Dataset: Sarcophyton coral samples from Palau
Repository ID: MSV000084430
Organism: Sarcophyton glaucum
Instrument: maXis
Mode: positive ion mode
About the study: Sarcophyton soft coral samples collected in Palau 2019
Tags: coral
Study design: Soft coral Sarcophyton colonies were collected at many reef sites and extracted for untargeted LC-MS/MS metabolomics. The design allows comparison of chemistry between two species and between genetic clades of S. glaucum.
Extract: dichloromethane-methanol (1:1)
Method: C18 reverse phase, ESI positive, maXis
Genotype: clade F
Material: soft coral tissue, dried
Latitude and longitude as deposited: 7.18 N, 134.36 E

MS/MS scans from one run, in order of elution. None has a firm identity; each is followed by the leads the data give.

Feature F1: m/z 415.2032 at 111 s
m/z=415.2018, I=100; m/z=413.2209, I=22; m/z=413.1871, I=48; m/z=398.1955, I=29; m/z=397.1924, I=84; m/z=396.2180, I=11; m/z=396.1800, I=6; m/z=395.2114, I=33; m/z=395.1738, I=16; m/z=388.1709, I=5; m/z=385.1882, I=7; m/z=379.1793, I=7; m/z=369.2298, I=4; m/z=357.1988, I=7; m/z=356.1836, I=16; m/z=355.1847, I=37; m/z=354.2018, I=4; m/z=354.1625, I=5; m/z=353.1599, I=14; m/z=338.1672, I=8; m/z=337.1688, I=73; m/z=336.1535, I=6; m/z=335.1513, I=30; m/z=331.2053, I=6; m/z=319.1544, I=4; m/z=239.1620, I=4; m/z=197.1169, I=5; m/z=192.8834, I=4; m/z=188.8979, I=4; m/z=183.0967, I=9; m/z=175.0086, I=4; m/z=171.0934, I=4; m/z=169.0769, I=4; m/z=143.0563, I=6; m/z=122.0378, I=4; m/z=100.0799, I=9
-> Neutral losses: H2O to 397.1924. Ranked ion formulas (unconfirmed): C26H27N2O3+ (43% of fragment height). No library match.

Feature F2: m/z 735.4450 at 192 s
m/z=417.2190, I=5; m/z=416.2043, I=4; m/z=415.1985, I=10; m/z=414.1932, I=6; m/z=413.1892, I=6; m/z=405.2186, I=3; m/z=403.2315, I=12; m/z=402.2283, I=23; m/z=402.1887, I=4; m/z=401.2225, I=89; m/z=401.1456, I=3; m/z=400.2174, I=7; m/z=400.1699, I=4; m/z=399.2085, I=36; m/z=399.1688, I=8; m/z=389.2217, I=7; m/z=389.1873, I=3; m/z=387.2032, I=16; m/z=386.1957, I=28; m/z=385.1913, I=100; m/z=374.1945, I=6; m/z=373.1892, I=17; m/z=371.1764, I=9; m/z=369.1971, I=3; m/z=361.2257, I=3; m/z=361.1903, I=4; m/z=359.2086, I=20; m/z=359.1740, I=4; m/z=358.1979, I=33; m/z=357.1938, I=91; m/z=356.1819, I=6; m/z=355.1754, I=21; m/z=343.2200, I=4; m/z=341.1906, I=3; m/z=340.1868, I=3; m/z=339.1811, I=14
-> Ranked ion formulas (unconfirmed): C39H63N2O11+ (100% of fragment height). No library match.

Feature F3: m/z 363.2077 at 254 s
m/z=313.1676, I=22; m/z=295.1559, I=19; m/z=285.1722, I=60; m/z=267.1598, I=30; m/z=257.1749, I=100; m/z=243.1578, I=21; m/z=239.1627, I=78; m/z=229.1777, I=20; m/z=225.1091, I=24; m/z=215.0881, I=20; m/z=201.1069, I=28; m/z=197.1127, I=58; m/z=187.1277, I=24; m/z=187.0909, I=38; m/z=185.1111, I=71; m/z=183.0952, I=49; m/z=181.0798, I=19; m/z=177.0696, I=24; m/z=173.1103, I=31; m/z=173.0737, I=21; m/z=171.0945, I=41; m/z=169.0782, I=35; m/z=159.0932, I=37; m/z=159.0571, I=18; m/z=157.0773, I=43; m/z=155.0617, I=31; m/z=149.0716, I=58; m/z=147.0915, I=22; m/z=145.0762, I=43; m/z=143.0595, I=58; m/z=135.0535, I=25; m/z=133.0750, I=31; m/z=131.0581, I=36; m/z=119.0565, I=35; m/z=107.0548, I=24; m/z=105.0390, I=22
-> By mass alone: 145.0762 C9H9N2+. No formula scored well. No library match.

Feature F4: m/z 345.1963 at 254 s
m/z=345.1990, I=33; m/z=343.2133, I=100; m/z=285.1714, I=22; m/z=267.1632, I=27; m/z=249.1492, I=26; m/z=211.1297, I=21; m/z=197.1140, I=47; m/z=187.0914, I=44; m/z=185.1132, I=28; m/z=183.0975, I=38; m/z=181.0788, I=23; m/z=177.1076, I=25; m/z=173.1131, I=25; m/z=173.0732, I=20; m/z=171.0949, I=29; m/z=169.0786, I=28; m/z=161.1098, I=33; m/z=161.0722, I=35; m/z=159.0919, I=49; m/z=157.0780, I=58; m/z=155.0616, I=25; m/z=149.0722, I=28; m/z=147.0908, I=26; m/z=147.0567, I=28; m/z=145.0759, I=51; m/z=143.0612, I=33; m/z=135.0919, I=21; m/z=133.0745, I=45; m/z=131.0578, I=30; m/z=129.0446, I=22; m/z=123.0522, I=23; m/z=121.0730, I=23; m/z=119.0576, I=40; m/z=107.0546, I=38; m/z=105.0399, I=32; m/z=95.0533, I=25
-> By mass alone: 145.0759 C9H9N2+, 135.0919 C8H11N2+, 129.0446 C8H5N2+. No formula scored well. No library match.

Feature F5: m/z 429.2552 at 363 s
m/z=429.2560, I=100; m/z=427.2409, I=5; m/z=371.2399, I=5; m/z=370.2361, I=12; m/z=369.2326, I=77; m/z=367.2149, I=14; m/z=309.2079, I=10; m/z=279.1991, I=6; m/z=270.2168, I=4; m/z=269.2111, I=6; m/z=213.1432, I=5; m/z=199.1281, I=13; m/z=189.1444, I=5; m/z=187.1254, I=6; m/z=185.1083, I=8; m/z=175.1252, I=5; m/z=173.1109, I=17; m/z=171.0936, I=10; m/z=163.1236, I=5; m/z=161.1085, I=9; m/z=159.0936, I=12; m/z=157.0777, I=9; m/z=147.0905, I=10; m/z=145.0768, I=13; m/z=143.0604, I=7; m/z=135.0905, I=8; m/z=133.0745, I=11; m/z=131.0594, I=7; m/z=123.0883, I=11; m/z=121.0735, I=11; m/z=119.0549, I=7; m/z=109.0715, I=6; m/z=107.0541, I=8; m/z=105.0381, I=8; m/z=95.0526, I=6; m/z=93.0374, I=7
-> Neutral losses: C2H4O2 to 369.2326. By mass alone: 143.0604 C9H7N2+. No formula scored well. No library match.

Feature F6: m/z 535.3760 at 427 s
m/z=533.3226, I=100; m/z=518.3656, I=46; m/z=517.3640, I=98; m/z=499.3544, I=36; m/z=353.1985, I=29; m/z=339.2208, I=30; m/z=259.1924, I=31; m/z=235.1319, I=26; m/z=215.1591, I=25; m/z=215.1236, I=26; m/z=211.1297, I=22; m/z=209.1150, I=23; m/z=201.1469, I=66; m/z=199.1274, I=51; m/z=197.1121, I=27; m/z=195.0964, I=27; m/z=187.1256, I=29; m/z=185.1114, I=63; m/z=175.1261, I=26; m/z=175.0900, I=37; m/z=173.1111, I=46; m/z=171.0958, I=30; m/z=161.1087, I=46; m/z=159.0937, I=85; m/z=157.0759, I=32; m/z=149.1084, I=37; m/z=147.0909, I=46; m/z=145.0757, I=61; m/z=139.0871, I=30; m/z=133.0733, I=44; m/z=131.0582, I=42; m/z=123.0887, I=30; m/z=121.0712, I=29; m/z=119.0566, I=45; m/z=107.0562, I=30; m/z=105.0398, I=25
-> Neutral losses: H2O to 517.3640, 2 H2O to 499.3544. By mass alone: 157.0759 C10H9N2+, 145.0757 C9H9N2+, 139.0871 C7H11N2O+. No formula scored well. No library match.

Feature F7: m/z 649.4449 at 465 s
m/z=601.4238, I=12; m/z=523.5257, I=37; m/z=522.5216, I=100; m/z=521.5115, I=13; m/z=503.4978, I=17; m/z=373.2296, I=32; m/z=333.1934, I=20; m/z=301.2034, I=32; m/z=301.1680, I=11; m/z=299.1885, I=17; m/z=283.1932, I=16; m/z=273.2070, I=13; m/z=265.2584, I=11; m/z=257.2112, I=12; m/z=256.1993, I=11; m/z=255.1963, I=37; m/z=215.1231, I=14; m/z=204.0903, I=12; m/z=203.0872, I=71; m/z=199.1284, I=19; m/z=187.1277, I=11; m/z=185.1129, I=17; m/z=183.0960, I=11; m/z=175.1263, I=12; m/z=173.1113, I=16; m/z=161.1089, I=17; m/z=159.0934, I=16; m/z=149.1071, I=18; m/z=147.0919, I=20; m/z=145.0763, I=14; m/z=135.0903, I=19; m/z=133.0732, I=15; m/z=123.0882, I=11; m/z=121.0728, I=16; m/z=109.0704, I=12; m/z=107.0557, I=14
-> By mass alone: 149.1071 C9H13N2+, 145.0763 C9H9N2+. No formula scored well. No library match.

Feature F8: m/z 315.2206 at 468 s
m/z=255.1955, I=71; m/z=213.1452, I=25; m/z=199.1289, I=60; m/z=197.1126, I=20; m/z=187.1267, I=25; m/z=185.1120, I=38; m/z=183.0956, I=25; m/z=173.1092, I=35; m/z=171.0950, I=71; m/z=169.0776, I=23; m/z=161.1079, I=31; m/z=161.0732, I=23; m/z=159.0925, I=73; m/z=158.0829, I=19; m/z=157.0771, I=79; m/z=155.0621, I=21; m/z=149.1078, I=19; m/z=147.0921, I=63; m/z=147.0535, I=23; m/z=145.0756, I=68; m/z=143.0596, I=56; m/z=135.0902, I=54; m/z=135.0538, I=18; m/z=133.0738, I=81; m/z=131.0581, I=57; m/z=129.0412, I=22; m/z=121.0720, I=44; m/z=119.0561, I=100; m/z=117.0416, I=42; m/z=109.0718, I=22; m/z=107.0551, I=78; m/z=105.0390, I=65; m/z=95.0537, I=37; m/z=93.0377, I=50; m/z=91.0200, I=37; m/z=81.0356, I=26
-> No formula scored well. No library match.

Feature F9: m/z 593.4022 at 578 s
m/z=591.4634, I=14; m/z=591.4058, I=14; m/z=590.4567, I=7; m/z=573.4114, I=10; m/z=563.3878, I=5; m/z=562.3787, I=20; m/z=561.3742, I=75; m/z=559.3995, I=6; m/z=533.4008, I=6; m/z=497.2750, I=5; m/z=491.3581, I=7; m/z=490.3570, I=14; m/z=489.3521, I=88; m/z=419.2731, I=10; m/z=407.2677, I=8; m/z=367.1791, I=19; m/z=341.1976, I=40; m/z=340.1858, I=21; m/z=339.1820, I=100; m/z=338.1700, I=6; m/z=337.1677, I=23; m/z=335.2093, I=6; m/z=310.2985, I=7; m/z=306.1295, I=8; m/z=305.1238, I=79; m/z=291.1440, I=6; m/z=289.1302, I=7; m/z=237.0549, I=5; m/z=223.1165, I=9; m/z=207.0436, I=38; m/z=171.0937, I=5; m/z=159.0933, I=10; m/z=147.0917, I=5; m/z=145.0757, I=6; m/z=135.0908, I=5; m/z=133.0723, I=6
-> Neutral losses: CH4O to 561.3742. By mass alone: 145.0757 C9H9N2+. No formula scored well. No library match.

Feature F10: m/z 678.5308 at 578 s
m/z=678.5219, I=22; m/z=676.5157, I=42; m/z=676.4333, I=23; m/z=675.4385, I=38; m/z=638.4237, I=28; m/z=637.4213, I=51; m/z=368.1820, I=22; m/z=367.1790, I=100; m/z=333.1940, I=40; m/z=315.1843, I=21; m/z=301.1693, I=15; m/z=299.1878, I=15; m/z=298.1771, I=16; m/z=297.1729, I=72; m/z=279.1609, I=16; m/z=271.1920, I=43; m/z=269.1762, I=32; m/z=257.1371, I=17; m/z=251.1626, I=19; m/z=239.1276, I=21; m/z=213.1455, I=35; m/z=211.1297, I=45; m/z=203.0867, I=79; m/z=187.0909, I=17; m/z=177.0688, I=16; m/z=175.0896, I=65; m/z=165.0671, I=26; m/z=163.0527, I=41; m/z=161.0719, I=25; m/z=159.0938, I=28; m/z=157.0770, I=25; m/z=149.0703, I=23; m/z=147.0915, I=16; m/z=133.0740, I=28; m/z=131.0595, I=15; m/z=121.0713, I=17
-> No formula scored well. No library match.

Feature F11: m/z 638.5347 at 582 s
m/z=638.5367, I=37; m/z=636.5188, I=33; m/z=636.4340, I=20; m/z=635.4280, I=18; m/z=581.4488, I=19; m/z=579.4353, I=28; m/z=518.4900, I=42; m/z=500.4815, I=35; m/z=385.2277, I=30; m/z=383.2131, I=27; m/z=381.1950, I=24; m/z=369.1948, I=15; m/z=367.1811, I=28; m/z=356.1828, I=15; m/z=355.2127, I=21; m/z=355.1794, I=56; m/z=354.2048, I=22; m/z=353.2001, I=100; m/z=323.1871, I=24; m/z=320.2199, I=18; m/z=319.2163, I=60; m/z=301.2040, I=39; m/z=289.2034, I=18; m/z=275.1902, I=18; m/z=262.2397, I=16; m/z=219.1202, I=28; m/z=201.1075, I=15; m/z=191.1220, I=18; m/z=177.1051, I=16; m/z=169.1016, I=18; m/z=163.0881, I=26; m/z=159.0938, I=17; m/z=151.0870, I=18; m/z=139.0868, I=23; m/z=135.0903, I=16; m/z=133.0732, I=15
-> By mass alone: 169.1016 C13H13+, 151.0870 C8H11N2O+, 139.0868 C7H11N2O+. No formula scored well. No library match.

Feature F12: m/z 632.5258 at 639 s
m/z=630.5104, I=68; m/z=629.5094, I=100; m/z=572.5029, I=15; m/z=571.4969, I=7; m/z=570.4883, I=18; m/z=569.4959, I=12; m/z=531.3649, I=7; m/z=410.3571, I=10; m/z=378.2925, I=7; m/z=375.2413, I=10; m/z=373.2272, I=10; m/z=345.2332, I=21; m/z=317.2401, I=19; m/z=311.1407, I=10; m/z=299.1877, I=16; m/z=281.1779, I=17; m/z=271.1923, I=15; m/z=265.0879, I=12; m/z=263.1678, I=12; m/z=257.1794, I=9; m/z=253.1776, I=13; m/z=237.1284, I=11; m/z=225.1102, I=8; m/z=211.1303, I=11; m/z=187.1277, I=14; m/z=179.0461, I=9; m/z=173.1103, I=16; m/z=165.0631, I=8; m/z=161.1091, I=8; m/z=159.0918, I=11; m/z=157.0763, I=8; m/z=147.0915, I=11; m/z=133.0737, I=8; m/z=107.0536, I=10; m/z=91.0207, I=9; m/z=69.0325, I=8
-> Neutral losses: C2H4O2 to 572.5029. By mass alone: 157.0763 C10H9N2+. No formula scored well. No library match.
